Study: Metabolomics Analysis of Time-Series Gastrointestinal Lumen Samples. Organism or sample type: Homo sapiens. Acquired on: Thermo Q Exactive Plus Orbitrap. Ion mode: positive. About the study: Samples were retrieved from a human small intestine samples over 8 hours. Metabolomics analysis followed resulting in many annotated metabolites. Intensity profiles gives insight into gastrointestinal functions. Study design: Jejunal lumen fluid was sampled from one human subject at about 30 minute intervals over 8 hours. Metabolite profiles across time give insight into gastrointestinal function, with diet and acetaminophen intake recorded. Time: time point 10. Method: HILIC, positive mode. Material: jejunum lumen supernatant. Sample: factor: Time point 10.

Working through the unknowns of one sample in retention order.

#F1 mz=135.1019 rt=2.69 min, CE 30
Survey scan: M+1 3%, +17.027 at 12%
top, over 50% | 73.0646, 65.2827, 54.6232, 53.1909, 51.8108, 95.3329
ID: Ion formula C6H15O3+; adduct and structure open. This scan alone may not settle the call. Much of the strong signal is not assigned to this ion.

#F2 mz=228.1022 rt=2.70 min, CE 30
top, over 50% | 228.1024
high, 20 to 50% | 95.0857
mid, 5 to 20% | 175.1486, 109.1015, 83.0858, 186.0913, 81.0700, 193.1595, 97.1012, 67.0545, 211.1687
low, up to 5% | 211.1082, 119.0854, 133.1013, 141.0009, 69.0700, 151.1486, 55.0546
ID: Precursor loses C2H2O to 186.0913. Small ions: 133.1013 C10H13+, 119.0854 C9H11+, 95.0857 C7H11+, 81.0700 C6H9+, 69.0700 C5H9+, 67.0545 C5H7+, 55.0546 C4H7+. The spectrum may be mixed.

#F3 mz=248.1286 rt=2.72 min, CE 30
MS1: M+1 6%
top, over 50% | 248.1288 [precursor]
mid, 5 to 20% | 134.0966 [C9H12N+ (loss of C5H6O3)], 175.0996 [C11H13NO+•]
low, up to 5% | 173.8112, 210.8311, 62.0299, 176.1094
ID: C14H18NO3+; most likely C14H17NO3 as [M+H]+. No structure assigned. This scan alone may not settle the call.

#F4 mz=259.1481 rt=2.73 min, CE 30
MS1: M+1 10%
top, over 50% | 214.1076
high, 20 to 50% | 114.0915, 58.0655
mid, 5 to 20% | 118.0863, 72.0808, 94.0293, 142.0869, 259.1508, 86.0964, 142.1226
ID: Small ions: 142.1226 C8H16NO+, 142.0869 C7H12NO2+, 118.0863 C5H12NO2+, 114.0915 C6H12NO+, 86.0964 C5H12N+, 72.0808 C4H10N+, 58.0655 C3H8N+.

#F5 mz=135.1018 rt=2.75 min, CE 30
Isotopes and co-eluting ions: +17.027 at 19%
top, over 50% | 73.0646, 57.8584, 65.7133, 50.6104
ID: Ion formula C6H15O3+; adduct and structure open. This scan alone may not settle the call. Much of the strong signal is not assigned to this ion.

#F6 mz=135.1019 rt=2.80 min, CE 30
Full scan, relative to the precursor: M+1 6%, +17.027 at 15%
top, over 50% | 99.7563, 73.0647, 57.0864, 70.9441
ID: C6H15O3+; most likely C6H14O3 as [M+H]+. No structure assigned. Much of the strong signal is not assigned to this ion.

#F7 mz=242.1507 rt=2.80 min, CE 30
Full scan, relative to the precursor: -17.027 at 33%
top, over 50% | 197.1290 [C10H17N2O2+ (loss of CH3NO)]
high, 20 to 50% | 86.0966 [C5H12N+ (loss of C6H8N2O3)], 225.1239 [C11H17N2O3+ (loss of NH3)], 84.0446 [C4H6NO+ (loss of C7H14N2O2)]
mid, 5 to 20% | 129.0662 [C5H9N2O2+ (loss of C6H11NO)]
low, up to 5% | 69.0701, 141.0657, 242.1492 [precursor], 197.1078
ID: Tentatively CC(C)CC1NC(=O)C(CCC(N)=O)NC1=O or a related isomer (C11H19N3O3, [M+H]+). Class: Carboxylic acids and derivatives.
Ranked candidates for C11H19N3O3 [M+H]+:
- CC(C)CC1NC(=O)C(CCC(N)=O)NC1=O 0.64
- 3-(5-butan-2-yl-3,6-dioxopiperazin-2-yl)propanamide, CCC(C)C1NC(=O)C(CCC(N)=O)NC1=O (in silico) 0.03
- none of these 0.33

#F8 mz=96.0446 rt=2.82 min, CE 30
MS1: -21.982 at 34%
top, over 50% | 96.0446 [precursor]
mid, 5 to 20% | 79.0418 [C5H5N+•]
low, up to 5% | 52.2275, 54.2921
ID: C5H6NO+; most likely C5H5NO as [M+H]+. No structure assigned. This scan alone may not settle the call.
Ranked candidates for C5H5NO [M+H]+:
- Pyridine-N-oxide, [O-][n+]1ccccc1 0.24
- none of these 0.76

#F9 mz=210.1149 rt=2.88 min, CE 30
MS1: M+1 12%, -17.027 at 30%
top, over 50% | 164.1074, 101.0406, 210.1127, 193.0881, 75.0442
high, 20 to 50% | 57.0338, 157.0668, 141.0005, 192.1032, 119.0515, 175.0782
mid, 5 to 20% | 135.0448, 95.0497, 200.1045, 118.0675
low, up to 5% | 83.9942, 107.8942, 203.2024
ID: Best ion formula, uncertain: C11H16NO3+.

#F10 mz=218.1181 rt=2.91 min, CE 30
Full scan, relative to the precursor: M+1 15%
top, over 50% | 218.1181 [precursor]
low, up to 5% | 189.0794 [C11H11NO2+•], 133.0885, 132.0811 [C9H10N+ (loss of C4H6O2)], 145.0016, 190.1238 [C12H16NO+ (loss of CO)], 187.9890, 95.0492 [C6H7O+ (loss of C7H9NO)], 162.0259, 161.0841 [C10H11NO+•], 143.9995, 146.0958 [C10H12N+ (loss of C3H4O2)]
ID: C13H16NO2+; most likely C13H15NO2 as [M+H]+. No structure assigned.
Ranked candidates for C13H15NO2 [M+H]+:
- Coumarin 2, CCNc1cc2oc(=O)cc(C)c2cc1C 0.25
- 7-(diethylamino)-1-benzopyran-2-one, CCN(CC)c1ccc2ccc(=O)oc2c1 0.04
- 7-amino-4-methyl-3-propylchromen-2-one, CCCc1c(C)c2ccc(N)cc2oc1=O 0.03
- none of these 0.68

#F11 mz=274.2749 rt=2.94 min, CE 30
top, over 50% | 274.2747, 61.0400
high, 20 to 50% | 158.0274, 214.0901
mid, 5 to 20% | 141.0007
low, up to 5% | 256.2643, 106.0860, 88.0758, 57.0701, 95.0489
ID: Ion formula C16H36NO2+; adduct and structure open. Much of the strong signal is not assigned to this ion. The spectrum may be mixed.

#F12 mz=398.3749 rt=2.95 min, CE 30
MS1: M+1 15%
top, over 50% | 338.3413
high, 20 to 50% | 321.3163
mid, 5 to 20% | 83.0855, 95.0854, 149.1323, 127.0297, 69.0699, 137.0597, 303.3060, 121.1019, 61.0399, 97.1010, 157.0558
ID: Best ion formula, uncertain: C23H48N3O2+.

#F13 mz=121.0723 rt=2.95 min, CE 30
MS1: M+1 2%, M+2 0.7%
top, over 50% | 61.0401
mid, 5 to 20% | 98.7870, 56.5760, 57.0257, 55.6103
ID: Ion formula C2H9N4O2+; adduct and structure open. This scan alone may not settle the call.

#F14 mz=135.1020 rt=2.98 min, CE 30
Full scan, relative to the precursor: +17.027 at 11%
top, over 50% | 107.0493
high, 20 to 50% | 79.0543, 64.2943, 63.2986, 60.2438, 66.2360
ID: Best ion formula, uncertain: C6H15O3+. This scan alone may not settle the call.

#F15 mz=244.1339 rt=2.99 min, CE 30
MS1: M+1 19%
top, over 50% | 244.1339 [precursor]
mid, 5 to 20% | 229.1104 [C14H15NO2+•]
low, up to 5% | 214.0869 [C13H12NO2+ (loss of C2H6)], 226.1797, 61.0346, 61.0307
ID: C15H18NO2+; most likely C15H17NO2 as [M+H]+. No structure assigned.
Ranked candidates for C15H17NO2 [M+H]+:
- 5,8-dimethoxy-1,2,3,4-tetrahydroacridine, COc1ccc(OC)c2nc3c(cc12)CCCC3 0.07
- 4-methoxy-N-(4-methoxyphenyl)-N-methylaniline, COc1ccc(N(C)c2ccc(OC)cc2)cc1 0.04
- none of these 0.89

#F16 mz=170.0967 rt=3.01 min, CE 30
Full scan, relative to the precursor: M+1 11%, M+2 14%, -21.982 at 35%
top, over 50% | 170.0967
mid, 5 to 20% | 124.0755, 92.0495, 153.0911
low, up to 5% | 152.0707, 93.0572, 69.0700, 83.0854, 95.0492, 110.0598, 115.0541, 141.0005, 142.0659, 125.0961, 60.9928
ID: Ion formula C12H12N+; adduct and structure open.

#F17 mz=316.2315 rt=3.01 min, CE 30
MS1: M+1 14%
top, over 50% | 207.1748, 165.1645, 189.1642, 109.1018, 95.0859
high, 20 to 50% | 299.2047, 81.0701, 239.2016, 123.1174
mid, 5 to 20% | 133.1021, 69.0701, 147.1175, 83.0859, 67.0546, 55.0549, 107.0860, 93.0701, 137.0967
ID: Precursor loses NH3 to 299.2047. Small ions: 165.1645 C12H21+, 123.1174 C9H15+, 109.1018 C8H13+, 107.0860 C8H11+, 95.0859 C7H11+, 93.0701 C7H9+, 83.0859 C6H11+, 81.0701 C6H9+, 69.0701 C5H9+, 67.0546 C5H7+, 55.0549 C4H7+. Ranked ion formulas (unconfirmed): C17H34NO2S+ 0.45.

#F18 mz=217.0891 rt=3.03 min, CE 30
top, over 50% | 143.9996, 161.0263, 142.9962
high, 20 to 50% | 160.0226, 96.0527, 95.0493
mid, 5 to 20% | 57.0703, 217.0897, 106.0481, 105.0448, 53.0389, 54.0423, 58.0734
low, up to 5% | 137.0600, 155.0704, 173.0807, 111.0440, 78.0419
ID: Likely magnesium adduct ion: MgC4H16N3O4Na+.

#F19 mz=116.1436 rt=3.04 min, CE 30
top, over 50% | 116.1437 [precursor], 74.0967 [C4H12N+ (loss of C3H6)]
mid, 5 to 20% | 98.0972, 68.0330, 70.0652
ID: C7H18N+; most likely C7H17N as [M+H]+. No structure assigned. Class: Organonitrogen compounds.

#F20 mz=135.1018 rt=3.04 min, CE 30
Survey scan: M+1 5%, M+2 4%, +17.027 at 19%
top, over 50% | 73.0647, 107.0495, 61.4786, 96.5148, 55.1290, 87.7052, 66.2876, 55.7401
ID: Best ion formula, uncertain: C6H15O3+. This scan alone may not settle the call. Much of the strong signal is not assigned to this ion.

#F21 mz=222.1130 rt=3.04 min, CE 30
top, over 50% | 222.1130 [precursor]
mid, 5 to 20% | 176.0710 [C10H10NO2+ (loss of C2H6O)], 148.0763 [C9H10NO+ (loss of C3H6O2)]
low, up to 5% | 190.0869 [C11H12NO2+ (loss of CH4O)], 204.0666, 136.0762 [C8H10NO+ (loss of C4H6O2)], 204.1395, 146.1168, 150.0553 [C8H8NO2+ (loss of C4H8O)], 211.2071
ID: Best ion formula, uncertain: C12H16NO3+.

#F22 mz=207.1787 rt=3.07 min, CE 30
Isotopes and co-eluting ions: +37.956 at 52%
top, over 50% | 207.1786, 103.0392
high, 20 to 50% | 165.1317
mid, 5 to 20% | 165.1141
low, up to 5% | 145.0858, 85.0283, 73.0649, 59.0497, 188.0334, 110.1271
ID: Precursor loses C3H6 to 165.1317.

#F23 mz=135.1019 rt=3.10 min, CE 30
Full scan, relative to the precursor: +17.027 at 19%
top, over 50% | 135.1005 [precursor]
mid, 5 to 20% | 73.0645 [C4H9O+ (loss of C2H6O2)], 61.4754
ID: Ion formula C6H15O3+; adduct and structure open. This scan alone may not settle the call.
Ranked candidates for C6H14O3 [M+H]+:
- 2-(2-Ethoxyethoxy)ethanol, CCOCCOCCO 0.13
- none of these 0.87

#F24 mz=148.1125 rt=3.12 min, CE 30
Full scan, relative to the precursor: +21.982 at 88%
top, over 50% | 148.1124 [precursor]
mid, 5 to 20% | 133.0889
low, up to 5% | 132.0809 [C9H10N+ (loss of CH4)]
ID: C10H14N+; most likely C10H13N as [M+H]+. No structure assigned.

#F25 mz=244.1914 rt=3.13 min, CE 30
top, over 50% | 229.1107, 226.1806 [C13H24NO2+ (loss of H2O)]
high, 20 to 50% | 163.1484 [C12H19+ (loss of CH7NO3)], 181.1594 [C12H21O+ (loss of CH5NO2)]
mid, 5 to 20% | 97.1013 [C7H13+ (loss of C6H13NO3)], 81.0701 [C6H9+ (loss of C7H17NO3)], 226.1068, 216.1022, 140.0352, 95.0856 [C7H11+ (loss of C6H15NO3)], 208.0968, 55.0547 [C4H7+ (loss of C9H19NO3)]
ID: Best ion formula, uncertain: C13H26NO3+. The spectrum may be mixed.
Ranked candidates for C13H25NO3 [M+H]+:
- 12-formamidododecanoic acid, O=CNCCCCCCCCCCCC(=O)O 0.09
- N-Undecanoylglycine, CCCCCCCCCCC(=O)NCC(=O)O 0.03
- none of these 0.88
